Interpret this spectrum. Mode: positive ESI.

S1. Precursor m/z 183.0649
data = [(95.052, 28), (97.072, 9), (123.043, 83, "C7H7O2+ loss of C2H4O2"), (125.058, 10), (140.046, 48, "C7H8O3+•"), (141.056, 14), (151.023, 7), (153.061, 8), (154.063, 7), (155.071, 78, "C8H11O3+ loss of CO"), (156.073, 7), (167.110, 9), (170.057, 8, "C8H10O4+•"), (183.065, 100, "C9H11O4+ precursor")]
Annotation: C9H11O4+; most likely C9H10O4 as [M+H]+. No structure assigned. A better scan would help confirm this. Estimated probability 0.84. Eluted at 2.4 min.
Possible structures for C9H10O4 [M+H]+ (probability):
  Syringaldehyde, COc1cc(C=O)cc(OC)c1O, p=0.23
  4,5-dihydroxy-2-methoxy-3-methylbenzaldehyde, COc1c(C=O)cc(O)c(O)c1C, p=0.04
  5-methoxy-1,3-dihydroisobenzofuran-4,7-diol, COc1cc(O)c2c(c1O)COC2, p=0.03
  2-hydroxy-3,4-dimethoxybenzaldehyde, COc1ccc(C=O)c(O)c1OC, p=0.03
  something else, p=0.67
